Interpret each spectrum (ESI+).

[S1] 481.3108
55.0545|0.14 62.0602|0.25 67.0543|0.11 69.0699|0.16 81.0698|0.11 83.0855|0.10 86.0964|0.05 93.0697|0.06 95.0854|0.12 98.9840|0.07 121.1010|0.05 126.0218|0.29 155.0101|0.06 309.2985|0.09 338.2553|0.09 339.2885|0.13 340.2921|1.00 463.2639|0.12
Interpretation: C23H47NO7P+; most likely C23H46NO7P as [M+H]+. No structure assigned. Class: Glycerophospholipids. The selected precursor is its M+1 isotope peak. Confidence 0.86. RT 3.2 min.

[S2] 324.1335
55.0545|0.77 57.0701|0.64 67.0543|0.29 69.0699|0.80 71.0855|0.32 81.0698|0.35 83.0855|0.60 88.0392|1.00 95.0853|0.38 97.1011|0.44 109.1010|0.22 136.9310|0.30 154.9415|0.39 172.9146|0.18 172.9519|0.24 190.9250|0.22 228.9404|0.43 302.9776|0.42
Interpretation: Tentative formulas, best first: C18H18N3O3+, score 0.55. Top candidate: [M+H]+ of C18H17N3O3. Assuming C18H18N3O3+: main product ions: 109.1010 C8H13+, 95.0853 C7H11+, 88.0392 C3H6NO2+, 83.0855 C6H11+, 81.0698 C6H9+, 71.0855 C5H11+, 69.0699 C5H9+, 67.0543 C5H7+, 57.0701 C4H9+, 55.0545 C4H7+. RT 5.8 min.

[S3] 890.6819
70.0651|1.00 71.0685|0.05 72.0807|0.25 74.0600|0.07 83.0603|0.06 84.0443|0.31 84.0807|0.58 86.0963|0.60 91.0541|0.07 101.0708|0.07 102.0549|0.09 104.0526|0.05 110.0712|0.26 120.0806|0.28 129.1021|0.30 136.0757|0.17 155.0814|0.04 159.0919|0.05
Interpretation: By mass alone: 136.0757 C8H10NO+, 129.1021 C6H13N2O+, 120.0806 C8H10N+, 110.0712 C5H8N3+, 102.0549 C4H8NO2+, 101.0708 C4H9N2O+, 91.0541 C7H7+, 86.0963 C5H12N+, 84.0807 C5H10N+, 84.0443 C4H6NO+, 83.0603 C4H7N2+, 74.0600 C3H8NO+, 72.0807 C4H10N+, 70.0651 C4H8N+. Often a marker: 136.0757 (tyrosine immonium), 120.0806 (phenylalanine immonium), 110.0712 (histidine immonium); isomers are possible. RT 2.5 min.

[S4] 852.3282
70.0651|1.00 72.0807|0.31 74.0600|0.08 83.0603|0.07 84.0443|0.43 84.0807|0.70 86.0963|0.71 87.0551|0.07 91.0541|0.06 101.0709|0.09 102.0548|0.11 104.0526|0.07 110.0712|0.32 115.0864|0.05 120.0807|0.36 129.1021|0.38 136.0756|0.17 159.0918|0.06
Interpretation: By mass alone: 159.0918 C10H11N2+, 136.0756 C8H10NO+, 129.1021 C6H13N2O+, 120.0807 C8H10N+, 115.0864 C5H11N2O+, 110.0712 C5H8N3+, 102.0548 C4H8NO2+, 101.0709 C4H9N2O+, 91.0541 C7H7+, 87.0551 C3H7N2O+, 86.0963 C5H12N+, 84.0807 C5H10N+, 84.0443 C4H6NO+, 83.0603 C4H7N2+, 74.0600 C3H8NO+, 72.0807 C4H10N+, 70.0651 C4H8N+. Often a marker: 136.0756 (tyrosine immonium), 120.0807 (phenylalanine immonium), 110.0712 (histidine immonium); isomers are possible. RT 2.5 min.

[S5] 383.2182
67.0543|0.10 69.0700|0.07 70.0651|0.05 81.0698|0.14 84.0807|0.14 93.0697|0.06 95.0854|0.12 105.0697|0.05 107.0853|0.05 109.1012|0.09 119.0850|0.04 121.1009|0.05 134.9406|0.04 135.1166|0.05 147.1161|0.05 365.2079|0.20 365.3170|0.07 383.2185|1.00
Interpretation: Losses from the precursor: H2O to 365.2079. By mass alone: 147.1161 C11H15+, 135.1166 C10H15+, 121.1009 C9H13+, 119.0850 C9H11+, 109.1012 C8H13+, 107.0853 C8H11+, 105.0697 C8H9+, 95.0854 C7H11+, 93.0697 C7H9+, 84.0807 C5H10N+, 81.0698 C6H9+, 70.0651 C4H8N+, 69.0700 C5H9+, 67.0543 C5H7+. Often a marker: 84.0807 (lysine or pipecolate immonium), 70.0651 (proline immonium); isomers are possible. Tentative formulas, best first: C19H31N2O6+, score 0.50. RT 2.9 min.

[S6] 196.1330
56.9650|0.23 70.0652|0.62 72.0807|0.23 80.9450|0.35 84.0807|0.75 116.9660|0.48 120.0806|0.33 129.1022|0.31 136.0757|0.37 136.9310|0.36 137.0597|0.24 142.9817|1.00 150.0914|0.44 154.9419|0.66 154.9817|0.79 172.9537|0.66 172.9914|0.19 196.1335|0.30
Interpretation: Composition C11H18NO2+; not identified further. Another ion of the same compound would help confirm this. RT 1.3 min.

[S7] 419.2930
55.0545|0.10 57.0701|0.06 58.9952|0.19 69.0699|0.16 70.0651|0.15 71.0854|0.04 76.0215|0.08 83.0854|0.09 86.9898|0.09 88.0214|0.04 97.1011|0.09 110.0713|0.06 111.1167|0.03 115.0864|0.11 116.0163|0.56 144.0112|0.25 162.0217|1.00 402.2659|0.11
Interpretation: Losses from the precursor: NH3 to 402.2659. Tentative formulas, best first: C21H43N2O4S+, score 0.86. Top candidate: [M+H]+ of C21H42N2O4S. Assuming C21H43N2O4S+: fragment formulas: 402.2659 C21H40NO4S+, 162.0217 C5H8NO3S+, 144.0112 C5H6NO2S+, 116.0163 C4H6NOS+, 115.0864 C5H11N2O+, 97.1011 C7H13+, 86.9898 C3H3OS+, 83.0854 C6H11+, 76.0215 C2H6NS+, 70.0651 C4H8N+, 69.0699 C5H9+, 58.9952 C2H3S+, 57.0701 C4H9+, 55.0545 C4H7+. RT 2.8 min.

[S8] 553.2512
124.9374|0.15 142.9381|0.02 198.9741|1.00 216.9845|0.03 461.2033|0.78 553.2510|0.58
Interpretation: Tentative formulas, best first: C28H38N2NaO8+, score 0.22. RT 5.6 min.

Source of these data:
Species: Mus musculus
Acquired on: Q Exactive
Sample: setting: jejunum; time: 12 days post infection; health: healthy; material: small intestine tissue; distance from anus: 35 cm; treatment: uninfected control; method: C8 reverse phase, positive mode, Q Exactive ddMS2
Study: Mice GIMap Small-Intestine Positive
